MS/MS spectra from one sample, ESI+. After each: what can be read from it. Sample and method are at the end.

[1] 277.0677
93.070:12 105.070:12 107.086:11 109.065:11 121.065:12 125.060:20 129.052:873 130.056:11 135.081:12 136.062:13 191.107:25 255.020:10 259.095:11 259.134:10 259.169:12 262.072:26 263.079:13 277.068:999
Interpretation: [M+Na]+ of C12H14O6; best candidate, uncertain: 2-[2-(2-hydroxyethoxy)ethoxycarbonyl]benzoic acid, O=C(O)c1ccccc1C(=O)OCCOCCO. Likely class: Benzene and substituted derivatives. Observed at 2.7 min.
Peaks:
  277.068 C12H14NaO6+ precursor
  129.052 C4H10NaO3+ (loss of C8H4O3)
Ranked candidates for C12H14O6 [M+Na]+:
  2-[2-(2-hydroxyethoxy)ethoxycarbonyl]benzoic acid, O=C(O)c1ccccc1C(=O)OCCOCCO 54%
  something else 46%

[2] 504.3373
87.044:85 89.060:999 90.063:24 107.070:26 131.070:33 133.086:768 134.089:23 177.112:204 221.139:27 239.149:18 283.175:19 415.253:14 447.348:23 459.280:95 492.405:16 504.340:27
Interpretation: [M+NH4]+ of C22H46O11; best candidate, uncertain: CCOCCOCCOCCOCCOCCOCCOCCOCCOCCOCCO. Likely class: Organooxygen compounds. Observed at 2.7 min.
Peaks:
  504.340 C22H50NO11+ precursor
  459.280 C20H43O11+ (loss of C2H7N)
  177.112 C8H17O4+
  133.086 C6H13O3+
  89.060 C4H9O2+
  87.044 C4H7O2+
Ranked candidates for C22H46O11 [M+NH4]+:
  CCOCCOCCOCCOCCOCCOCCOCCOCCOCCOCCO 64%
  OCCOCCOCCOCCOCCCCOCCOCCOCCOCCOCCO 3%
  something else 33%

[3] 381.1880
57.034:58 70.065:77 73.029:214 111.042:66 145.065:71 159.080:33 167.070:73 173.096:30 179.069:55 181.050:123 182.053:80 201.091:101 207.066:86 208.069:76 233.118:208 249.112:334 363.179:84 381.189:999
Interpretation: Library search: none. No confident formula. Mass differences fit H2O to 363.179. Small ions: 73.029 C3H5O2+, 70.065 C4H8N+, 57.034 C3H5O+. Commonly read as 70.065 (proline immonium), though other structures fit. Observed at 2.9 min.

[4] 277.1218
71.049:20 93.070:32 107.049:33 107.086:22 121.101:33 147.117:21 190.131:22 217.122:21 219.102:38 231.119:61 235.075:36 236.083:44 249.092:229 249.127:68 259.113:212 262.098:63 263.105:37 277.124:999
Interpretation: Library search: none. No confident formula. Mass differences fit CO to 249.127, C2H4 to 249.092, C3H6 to 235.075. Small ions: 121.101 C9H13+, 107.086 C8H11+, 107.049 C7H7O+, 93.070 C7H9+, 71.049 C4H7O+. Observed at 2.8 min.

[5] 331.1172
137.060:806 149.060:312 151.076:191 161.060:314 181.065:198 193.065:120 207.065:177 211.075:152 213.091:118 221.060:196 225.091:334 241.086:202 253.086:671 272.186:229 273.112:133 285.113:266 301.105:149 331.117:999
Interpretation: [M+H]+ of C18H18O6; a weak lead is Ficusal, COc1cc(C2Oc3c(OC)cc(C=O)cc3C2CO)ccc1O or something close to it. Observed at 2.9 min.
Peaks:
  331.117 C18H19O6+ precursor
  285.113 C17H17O4+ (loss of CH2O2)
  273.112 C16H17O4+ (loss of C2H2O2)
  253.086 C16H13O3+ (loss of C2H6O3)
  241.086 C15H13O3+ (loss of C3H6O3)
  225.091 C15H13O2+ (loss of C3H6O4)
  221.060 C15H9O2+ (loss of C3H10O4)
  213.091 C14H13O2+ (loss of C4H6O4)
  211.075 C14H11O2+ (loss of C4H8O4)
  207.065 C11H11O4+ (loss of C7H8O2)
  193.065 C14H9O+ (loss of C4H10O5)
  181.065 C13H9O+ (loss of C5H10O5)
  161.060 C10H9O2+ (loss of C8H10O4)
  151.076 C9H11O2+ (loss of C9H8O4)
  149.060 C9H9O2+ (loss of C9H10O4)
  137.060 C8H9O2+ (loss of C10H10O4)
Ranked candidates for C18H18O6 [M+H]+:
  Ficusal, COc1cc(C2Oc3c(OC)cc(C=O)cc3C2CO)ccc1O 34%
  COc1cc(O)cc(C2Oc3c(OC)cc(C=O)cc3C2CO)c1 10%
  something else 56%

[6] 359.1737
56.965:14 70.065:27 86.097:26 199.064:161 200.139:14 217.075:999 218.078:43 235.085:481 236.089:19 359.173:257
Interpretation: Likely metal adduct ion. Observed at 2.8 min.

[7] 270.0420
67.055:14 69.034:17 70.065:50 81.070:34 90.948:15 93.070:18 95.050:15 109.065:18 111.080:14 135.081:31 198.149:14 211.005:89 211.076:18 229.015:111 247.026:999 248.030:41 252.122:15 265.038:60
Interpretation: Likely metal adduct ion. Observed at 2.7 min.

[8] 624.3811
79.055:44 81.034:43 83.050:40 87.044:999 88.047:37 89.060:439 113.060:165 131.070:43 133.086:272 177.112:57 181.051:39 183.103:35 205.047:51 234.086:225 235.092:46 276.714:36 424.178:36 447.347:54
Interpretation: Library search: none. No confident formula. Small ions: 113.060 C6H9O2+, 89.060 C4H9O2+, 87.044 C4H7O2+. Commonly read as 89.060 (polyethylene glycol unit), though other structures fit. Observed at 2.9 min.

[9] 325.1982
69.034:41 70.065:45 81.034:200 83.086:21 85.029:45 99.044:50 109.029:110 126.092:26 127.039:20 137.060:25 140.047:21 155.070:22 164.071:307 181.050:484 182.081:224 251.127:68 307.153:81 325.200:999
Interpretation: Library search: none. No confident formula. Small ions: 109.029 C6H5O2+, 99.044 C5H7O2+, 85.029 C4H5O2+, 81.034 C5H5O+, 70.065 C4H8N+, 69.034 C4H5O+. Observed at 2.8 min.

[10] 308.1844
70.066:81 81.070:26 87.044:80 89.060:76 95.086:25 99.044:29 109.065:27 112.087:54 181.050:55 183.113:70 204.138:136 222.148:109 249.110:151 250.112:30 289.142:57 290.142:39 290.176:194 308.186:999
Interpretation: Best ion formula, uncertain: C17H26NO4+. A better scan would help confirm this. Observed at 2.7 min.
Peaks:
  308.186 C17H26NO4+ precursor
  290.176 C17H24NO3+ (loss of H2O)
  222.148 C13H20NO2+ (loss of C4H6O2)
  204.138 C13H18NO+ (loss of C4H8O3)
  181.050 C9H9O4+ (loss of C8H17N)
  109.065 C7H9O+ (loss of C10H17NO3)
  99.044 C5H7O2+
  95.086 C7H11+
  87.044 C4H7O2+
  81.070 C6H9+
  70.066 C4H8N+

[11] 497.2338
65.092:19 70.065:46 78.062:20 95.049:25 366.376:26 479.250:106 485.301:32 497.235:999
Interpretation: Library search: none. No confident formula. Small ions: 95.049 C6H7O+, 70.065 C4H8N+. Commonly read as 70.065 (proline immonium), though other structures fit. Observed at 2.7 min.

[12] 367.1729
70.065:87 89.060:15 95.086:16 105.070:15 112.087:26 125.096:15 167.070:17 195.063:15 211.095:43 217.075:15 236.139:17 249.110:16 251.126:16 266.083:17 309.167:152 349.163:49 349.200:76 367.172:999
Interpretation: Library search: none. No confident formula. Mass differences fit H2O to 349.163. Small ions: 125.096 C8H13O+, 112.087 C5H10N3+, 105.070 C8H9+, 95.086 C7H11+, 89.060 C4H9O2+, 70.065 C4H8N+. Commonly read as 70.065 (proline immonium), though other structures fit. Observed at 2.8 min.

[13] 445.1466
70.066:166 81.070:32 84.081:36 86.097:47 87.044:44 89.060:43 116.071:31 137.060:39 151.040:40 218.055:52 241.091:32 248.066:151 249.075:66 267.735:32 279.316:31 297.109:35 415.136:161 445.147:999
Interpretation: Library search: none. No confident formula. Mass differences fit CH2O to 415.136. Small ions: 116.071 C5H10NO2+, 89.060 C4H9O2+, 87.044 C4H7O2+, 86.097 C5H12N+, 84.081 C5H10N+, 81.070 C6H9+, 70.066 C4H8N+. Commonly read as 89.060 (polyethylene glycol unit), 86.097 (leucine or isoleucine immonium), 84.081 (lysine or pipecolate immonium), though other structures fit. Observed at 2.9 min.

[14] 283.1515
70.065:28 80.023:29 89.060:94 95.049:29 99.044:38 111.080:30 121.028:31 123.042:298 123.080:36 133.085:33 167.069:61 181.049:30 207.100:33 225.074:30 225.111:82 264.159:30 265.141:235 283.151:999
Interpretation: Best ion formula, uncertain: C13H24NaO5+. This spectrum alone may not be enough to confirm it. Observed at 2.9 min.
Peaks:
  283.151 C13H24NaO5+ precursor
  265.141 C13H22NaO4+ (loss of H2O)
  225.074 C9H14NaO5+ (loss of C4H10)
  207.100 C10H16NaO3+ (loss of C3H8O2)
  167.069 C7H12NaO3+ (loss of C6H12O2)
  133.085 C6H13O3+ (loss of C7H11NaO2)
  123.080 C8H11O+ (loss of C5H13NaO4)
  123.042 C5H8NaO2+ (loss of C8H16O3)
  121.028 C7H5O2+ (loss of C6H19NaO3)
  111.080 C7H11O+ (loss of C6H13NaO4)
  99.044 C5H7O2+ (loss of C8H17NaO3)
  95.049 C6H7O+ (loss of C7H17NaO4)
  89.060 C4H9O2+ (loss of C9H15NaO3)

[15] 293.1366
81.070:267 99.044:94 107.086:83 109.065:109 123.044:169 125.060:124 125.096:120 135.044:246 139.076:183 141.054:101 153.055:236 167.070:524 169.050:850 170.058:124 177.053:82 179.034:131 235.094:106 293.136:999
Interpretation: Best ion formula, uncertain: C14H22NaO5+. Another ion of the same compound would help confirm this. Observed at 2.7 min.
Peaks:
  293.136 C14H22NaO5+ precursor
  235.094 C11H16NaO4+ (loss of C3H6O)
  177.053 C8H10NaO3+ (loss of C6H12O2)
  170.058 C8H10O4+•
  169.050 C8H9O4+ (loss of C6H13NaO)
  167.070 C9H11O3+ (loss of C5H11NaO2)
  153.055 C8H9O3+ (loss of C6H13NaO2)
  141.054 C7H9O3+ (loss of C7H13NaO2)
  139.076 C8H11O2+ (loss of C6H11NaO3)
  135.044 C8H7O2+ (loss of C6H15NaO3)
  125.096 C8H13O+ (loss of C6H9NaO4)
  125.060 C7H9O2+ (loss of C7H13NaO3)
  123.044 C7H7O2+ (loss of C7H15NaO3)
  109.065 C7H9O+ (loss of C7H13NaO4)
  107.086 C8H11+ (loss of C6H11NaO5)
  99.044 C5H7O2+ (loss of C9H15NaO3)
  81.070 C6H9+

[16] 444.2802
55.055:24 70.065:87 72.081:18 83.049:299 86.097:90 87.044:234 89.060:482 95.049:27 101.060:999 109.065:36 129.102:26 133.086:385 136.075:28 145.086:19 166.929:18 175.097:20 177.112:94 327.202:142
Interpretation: Ion C19H42NO10+, likely [M+NH4]+ of C19H38O10; structure open. Observed at 2.7 min.
Peaks:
  327.202 C14H31O8+ (loss of C5H11NO2)
  177.112 C8H17O4+
  133.086 C6H13O3+
  101.060 C5H9O2+
  89.060 C4H9O2+
  87.044 C4H7O2+
  83.049 C5H7O+

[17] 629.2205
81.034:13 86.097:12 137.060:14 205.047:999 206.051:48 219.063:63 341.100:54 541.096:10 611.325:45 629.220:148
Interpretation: Ion C30H38NaO13+, likely [M+Na]+ of C30H38O13; structure open. Observed at 2.9 min.
Peaks:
  629.220 C30H38NaO13+ precursor
  341.100 C17H18NaO6+
  219.063 C10H12NaO4+
  205.047 C9H10NaO4+

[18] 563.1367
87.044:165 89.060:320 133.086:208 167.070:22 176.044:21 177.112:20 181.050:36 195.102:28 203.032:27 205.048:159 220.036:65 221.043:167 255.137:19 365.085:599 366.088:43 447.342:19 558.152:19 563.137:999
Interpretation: [M+Na]+ of C24H28O14; a weak lead is COc1cc(C(=O)OCC2OC(Oc3c(OC)cc(C(=O)O)cc3OC)C(O)C(O)C2O)cc(OC)c1O or something close to it. Likely class: Tannins. Observed at 2.8 min.
Peaks:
  563.137 C24H28NaO14+ precursor
  365.085 C15H18NaO9+ (loss of C9H10O5)
  221.043 C9H10NaO5+
  205.048 C9H10NaO4+
  203.032 C9H8NaO4+
  195.102 C11H15O3+
  181.050 C9H9O4+
  133.086 C6H13O3+
  89.060 C4H9O2+
  87.044 C4H7O2+
Ranked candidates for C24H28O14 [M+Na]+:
  COc1cc(C(=O)OCC2OC(Oc3c(OC)cc(C(=O)O)cc3OC)C(O)C(O)C2O)cc(OC)c1O 59%
  COc1cc(C(=O)OCC2OC(OC(=O)c3cc(OC)c(O)c(OC)c3)C(O)C(O)C2O)cc(OC)c1O 12%
  something else 29%

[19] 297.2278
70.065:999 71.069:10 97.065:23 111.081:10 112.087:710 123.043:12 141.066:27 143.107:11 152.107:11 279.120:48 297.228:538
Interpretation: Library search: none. Ranked ion formulas (unconfirmed): C15H29N4O2+ (score 0.70, explains 89%). If right, neutral C15H28N4O2, [M+H]+. If C15H29N4O2+: assigned ions: 112.087 C5H10N3+, 70.065 C4H8N+. Observed at 2.7 min.

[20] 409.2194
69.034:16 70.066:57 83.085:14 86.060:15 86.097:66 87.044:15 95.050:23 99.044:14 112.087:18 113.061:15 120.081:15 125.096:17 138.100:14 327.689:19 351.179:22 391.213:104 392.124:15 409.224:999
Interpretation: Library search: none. No confident formula. Small ions: 125.096 C8H13O+, 120.081 C8H10N+, 112.087 C5H10N3+, 99.044 C5H7O2+, 95.050 C6H7O+, 87.044 C4H7O2+, 86.097 C5H12N+, 86.060 C4H8NO+, 83.085 C6H11+, 70.066 C4H8N+, 69.034 C4H5O+. Commonly read as 86.097 (leucine or isoleucine immonium), 70.066 (proline immonium), though other structures fit. Observed at 2.9 min.

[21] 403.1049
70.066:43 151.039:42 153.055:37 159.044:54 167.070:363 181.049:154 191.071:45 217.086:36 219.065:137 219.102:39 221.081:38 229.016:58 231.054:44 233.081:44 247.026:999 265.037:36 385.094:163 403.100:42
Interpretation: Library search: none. Ranked ion formulas (unconfirmed): C20H20ClN2O5+ (score 0.60, explains 100%); C17H23O9S+ (score 0.31, explains 93%). If right, neutral C20H19ClN2O5, [M+H]+. If C20H20ClN2O5+: assigned ions: 385.094 C20H18ClN2O4+, 247.026 C12H8ClN2O2+, 233.081 C13H13O4+, 231.054 C9H12ClN2O3+, 229.016 C12H6ClN2O+, 219.065 C12H11O4+, 191.071 C11H11O3+, 181.049 C9H9O4+, 167.070 C9H11O3+, 159.044 C10H7O2+, 151.039 C8H7O3+, 70.066 C4H8N+. Mass differences fit H2O to 385.094. Observed at 2.7 min.

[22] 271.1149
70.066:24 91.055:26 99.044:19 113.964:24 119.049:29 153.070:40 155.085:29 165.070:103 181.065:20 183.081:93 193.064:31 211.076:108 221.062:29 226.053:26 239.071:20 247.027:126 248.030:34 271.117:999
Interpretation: Reads as calcium adduct ion (CaC11H23N2OS+). Observed at 2.7 min.

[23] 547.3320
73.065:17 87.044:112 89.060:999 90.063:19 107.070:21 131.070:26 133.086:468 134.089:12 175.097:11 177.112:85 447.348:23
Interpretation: [M+H]+ of C24H50O13; probably dodecaethylene glycol, OCCOCCOCCOCCOCCOCCOCCOCCOCCOCCOCCOCCO or a near isomer. Likely class: Organooxygen compounds. Observed at 2.9 min.
Peaks:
  177.112 C8H17O4+
  133.086 C6H13O3+
  89.060 C4H9O2+
  87.044 C4H7O2+
Ranked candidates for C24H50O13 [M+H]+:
  dodecaethylene glycol, OCCOCCOCCOCCOCCOCCOCCOCCOCCOCCOCCOCCO 42%
  something else 58%

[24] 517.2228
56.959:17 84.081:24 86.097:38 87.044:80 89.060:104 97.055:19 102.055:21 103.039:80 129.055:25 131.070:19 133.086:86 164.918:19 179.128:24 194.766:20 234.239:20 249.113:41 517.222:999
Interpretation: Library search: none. Ranked ion formulas (unconfirmed): C19H37N2O14+ (score 0.79, explains 77%). If right, neutral C19H36N2O14, [M+H]+. If C19H37N2O14+: peaks explained: 249.113 C14H17O4+, 179.128 C8H19O4+, 133.086 C6H13O3+, 131.070 C6H11O3+, 129.055 C6H9O3+, 103.039 C4H7O3+, 102.055 C4H8NO2+, 89.060 C4H9O2+, 87.044 C4H7O2+, 86.097 C5H12N+, 84.081 C5H10N+. Observed at 2.8 min.

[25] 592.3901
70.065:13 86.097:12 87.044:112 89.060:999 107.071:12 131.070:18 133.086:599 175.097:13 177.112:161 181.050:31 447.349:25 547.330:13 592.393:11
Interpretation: Ion C26H58NO13+, likely [M+NH4]+ of C26H54O13; structure open. Likely class: Organooxygen compounds. Observed at 2.9 min.
Peaks:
  592.393 C26H58NO13+ precursor
  177.112 C8H17O4+
  133.086 C6H13O3+
  89.060 C4H9O2+
  87.044 C4H7O2+
Ranked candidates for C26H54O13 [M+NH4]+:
  CCOCCOCCOCCOCCOCCOCCOCCOCCOCCOCCOCCOCCO 43%
  OCCOCCOCCOCCOCCOCCCCOCCOCCOCCOCCOCCOCCO 5%
  something else 52%

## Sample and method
Organism or sample type: Homo sapiens
MS platform: Q Exactive
Method: C18 RP-UHPLC Q Exactive positive
Extract: 50% methanol
Swab type: S2
Material: feces
Study: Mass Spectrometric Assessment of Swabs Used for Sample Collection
Tags: Swab, metabolomics, GNPS, feces
